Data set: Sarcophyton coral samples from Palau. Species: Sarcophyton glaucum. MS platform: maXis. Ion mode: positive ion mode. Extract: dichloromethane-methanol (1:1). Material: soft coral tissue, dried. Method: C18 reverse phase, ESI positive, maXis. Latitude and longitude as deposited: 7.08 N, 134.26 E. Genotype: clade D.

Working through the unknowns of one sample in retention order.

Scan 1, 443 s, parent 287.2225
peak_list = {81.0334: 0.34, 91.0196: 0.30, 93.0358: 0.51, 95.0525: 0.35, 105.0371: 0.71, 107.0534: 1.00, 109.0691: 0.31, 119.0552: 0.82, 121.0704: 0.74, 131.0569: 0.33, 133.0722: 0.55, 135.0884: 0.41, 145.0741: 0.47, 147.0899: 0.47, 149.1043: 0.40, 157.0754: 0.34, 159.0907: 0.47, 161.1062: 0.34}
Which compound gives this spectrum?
By mass alone: 157.0754 C10H9N2+, 81.0334 C5H5O+.

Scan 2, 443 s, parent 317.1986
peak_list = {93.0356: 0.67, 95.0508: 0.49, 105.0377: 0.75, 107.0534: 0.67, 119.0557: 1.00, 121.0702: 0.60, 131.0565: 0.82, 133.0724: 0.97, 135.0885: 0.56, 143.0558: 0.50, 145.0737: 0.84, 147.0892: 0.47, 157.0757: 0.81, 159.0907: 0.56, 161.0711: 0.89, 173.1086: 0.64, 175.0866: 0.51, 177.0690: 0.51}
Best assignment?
By mass alone: 157.0757 C10H9N2+.

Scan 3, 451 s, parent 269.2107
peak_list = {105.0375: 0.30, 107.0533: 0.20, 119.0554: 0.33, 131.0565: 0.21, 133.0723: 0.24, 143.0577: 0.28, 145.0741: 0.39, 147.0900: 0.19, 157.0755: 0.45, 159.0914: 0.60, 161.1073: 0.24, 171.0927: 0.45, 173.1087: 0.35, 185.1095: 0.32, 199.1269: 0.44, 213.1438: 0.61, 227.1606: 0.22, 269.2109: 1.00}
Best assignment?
No annotation.

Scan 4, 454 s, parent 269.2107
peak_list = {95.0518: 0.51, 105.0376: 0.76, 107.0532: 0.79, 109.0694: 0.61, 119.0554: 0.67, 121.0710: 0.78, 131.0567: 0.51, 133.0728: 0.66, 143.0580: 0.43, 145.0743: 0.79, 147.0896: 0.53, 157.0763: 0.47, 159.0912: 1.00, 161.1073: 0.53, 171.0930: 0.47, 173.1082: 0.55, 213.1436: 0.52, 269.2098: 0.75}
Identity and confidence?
Unassigned.

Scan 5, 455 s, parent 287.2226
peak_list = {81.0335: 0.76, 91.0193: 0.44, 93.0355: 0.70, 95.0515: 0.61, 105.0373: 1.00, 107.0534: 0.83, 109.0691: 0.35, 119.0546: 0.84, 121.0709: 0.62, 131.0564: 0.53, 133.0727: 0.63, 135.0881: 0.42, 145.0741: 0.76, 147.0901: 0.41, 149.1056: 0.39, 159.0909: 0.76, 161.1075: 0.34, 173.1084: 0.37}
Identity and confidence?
By mass alone: 161.1075 C10H13N2+, 81.0335 C5H5O+.

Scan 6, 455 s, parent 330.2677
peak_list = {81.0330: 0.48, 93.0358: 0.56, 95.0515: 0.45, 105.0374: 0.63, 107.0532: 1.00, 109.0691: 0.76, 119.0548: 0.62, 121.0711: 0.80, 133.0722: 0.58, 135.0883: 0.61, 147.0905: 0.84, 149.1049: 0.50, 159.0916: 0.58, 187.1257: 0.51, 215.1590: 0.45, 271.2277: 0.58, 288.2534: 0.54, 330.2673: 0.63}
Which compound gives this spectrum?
Unassigned.

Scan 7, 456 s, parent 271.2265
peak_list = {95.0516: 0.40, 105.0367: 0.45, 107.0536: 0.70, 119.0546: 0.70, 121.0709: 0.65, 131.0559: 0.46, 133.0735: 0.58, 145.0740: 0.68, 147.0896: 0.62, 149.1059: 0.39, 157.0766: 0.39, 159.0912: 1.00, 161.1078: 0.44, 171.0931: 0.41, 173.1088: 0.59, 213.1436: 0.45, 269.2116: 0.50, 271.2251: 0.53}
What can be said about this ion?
Not annotated.

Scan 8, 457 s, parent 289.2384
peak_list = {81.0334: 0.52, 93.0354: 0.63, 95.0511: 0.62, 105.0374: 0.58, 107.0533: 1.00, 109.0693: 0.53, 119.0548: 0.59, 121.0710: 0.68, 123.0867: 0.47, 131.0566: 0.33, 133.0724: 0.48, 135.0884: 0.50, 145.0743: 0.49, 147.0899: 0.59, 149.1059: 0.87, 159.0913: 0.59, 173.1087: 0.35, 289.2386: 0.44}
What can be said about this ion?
By mass alone: 81.0334 C5H5O+.
